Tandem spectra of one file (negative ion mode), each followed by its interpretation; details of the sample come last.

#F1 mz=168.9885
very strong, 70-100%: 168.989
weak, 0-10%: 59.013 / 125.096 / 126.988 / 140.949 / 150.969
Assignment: Reads as inorganic or metal-containing ion. This scan alone may not settle the call. Confidence 0.78. tR 9.5 min. Collision energy 30.

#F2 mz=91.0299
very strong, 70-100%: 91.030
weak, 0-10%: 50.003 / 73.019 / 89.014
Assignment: The ion is C5H3N2-. This scan alone may not settle the call. tR 9.6 min. Collision energy 30.

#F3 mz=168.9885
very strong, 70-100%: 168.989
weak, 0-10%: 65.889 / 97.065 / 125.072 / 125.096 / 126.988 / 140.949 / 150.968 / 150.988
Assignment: Reads as inorganic or metal-containing ion. This scan alone may not settle the call. Confidence 0.78. tR 9.7 min. Collision energy 30.

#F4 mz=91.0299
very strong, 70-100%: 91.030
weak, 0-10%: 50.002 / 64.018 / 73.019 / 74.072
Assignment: The ion is C5H3N2-. This scan alone may not settle the call. tR 9.7 min. Collision energy 30.

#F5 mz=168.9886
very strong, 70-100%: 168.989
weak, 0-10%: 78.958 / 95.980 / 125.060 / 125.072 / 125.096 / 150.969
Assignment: Reads as inorganic or metal-containing ion. This scan alone may not settle the call. Confidence 0.78. tR 9.9 min. Collision energy 30.

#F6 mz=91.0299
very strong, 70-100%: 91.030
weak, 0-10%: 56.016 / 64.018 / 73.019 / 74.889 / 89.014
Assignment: Tentative composition C5H3N2-. This scan alone may not settle the call. tR 9.9 min. Collision energy 30.

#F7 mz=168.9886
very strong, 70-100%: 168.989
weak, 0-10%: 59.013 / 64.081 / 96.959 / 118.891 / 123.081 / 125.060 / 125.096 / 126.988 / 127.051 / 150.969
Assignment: Reads as inorganic or metal-containing ion. This scan alone may not settle the call. Confidence 0.78. tR 10.0 min. Collision energy 30.

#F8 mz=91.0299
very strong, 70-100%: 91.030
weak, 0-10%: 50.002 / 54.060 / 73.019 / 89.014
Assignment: Tentative composition C5H3N2-. This scan alone may not settle the call. tR 10.0 min. Collision energy 30.

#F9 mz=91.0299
very strong, 70-100%: 91.030 [C5H3N2- (precursor)]
weak, 0-10%: 50.002 [C3N-] / 55.081 / 64.018 [C4H2N-] / 66.036 / 73.020
Assignment: Ion C5H3N2-, likely [M-H]- of C5H4N2; structure open. This scan alone may not settle the call. Confidence 0.77. tR 10.1 min. Collision energy 30.
Ranked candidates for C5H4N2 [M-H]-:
- Pyrrole-2-carbonitrile, N#Cc1ccc[nH]1: 0.18
- 1H-pyrrole-3-carbonitrile, N#Cc1cc[nH]c1: 0.07
- other: 0.75

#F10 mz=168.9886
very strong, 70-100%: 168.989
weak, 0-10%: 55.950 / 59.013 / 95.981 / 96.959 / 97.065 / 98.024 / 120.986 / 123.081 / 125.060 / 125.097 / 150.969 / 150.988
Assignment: Reads as inorganic or metal-containing ion. This scan alone may not settle the call. Confidence 0.78. tR 10.1 min. Collision energy 30.

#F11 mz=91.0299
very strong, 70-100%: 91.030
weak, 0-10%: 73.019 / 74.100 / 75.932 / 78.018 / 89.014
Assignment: Tentative composition C5H3N2-. This scan alone may not settle the call. tR 10.2 min. Collision energy 30.

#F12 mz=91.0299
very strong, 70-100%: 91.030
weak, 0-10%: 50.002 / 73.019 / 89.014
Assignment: The ion is C5H3N2-. This scan alone may not settle the call. tR 10.3 min. Collision energy 30.

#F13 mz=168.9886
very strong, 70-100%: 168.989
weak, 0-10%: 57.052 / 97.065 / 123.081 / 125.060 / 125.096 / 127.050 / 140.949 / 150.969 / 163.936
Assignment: Reads as inorganic or metal-containing ion. This scan alone may not settle the call. Confidence 0.78. tR 10.3 min. Collision energy 30.

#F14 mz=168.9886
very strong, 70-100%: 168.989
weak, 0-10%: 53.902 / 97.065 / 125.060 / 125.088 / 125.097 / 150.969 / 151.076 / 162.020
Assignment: Reads as inorganic or metal-containing ion. Confidence 0.80. tR 10.4 min. Collision energy 30.

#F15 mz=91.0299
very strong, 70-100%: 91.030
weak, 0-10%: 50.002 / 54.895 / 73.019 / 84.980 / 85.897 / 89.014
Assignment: Tentative composition C5H3N2-. This scan alone may not settle the call. tR 10.4 min. Collision energy 30.

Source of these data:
Organism or sample type: Homo sapiens
Acquired on: Thermo Q Exactive Plus Orbitrap
Preparation in this study: Cells quenched on dry ice with acidified ACN/MeOH/water plus 15N5-ADP; HILIC amide column, Q Exactive Plus, negative mode, full MS 60-900 m/z with data-dependent MS2.
Run details: strain: A549; method: HILIC amide, negative mode, 1,2-13C-glucose labelling; material: cultured cells; genotype: doxycycline-inducible NRF2 knockdown (shNRF2); sample source: A549 Human Lung Cancer Cell
Title: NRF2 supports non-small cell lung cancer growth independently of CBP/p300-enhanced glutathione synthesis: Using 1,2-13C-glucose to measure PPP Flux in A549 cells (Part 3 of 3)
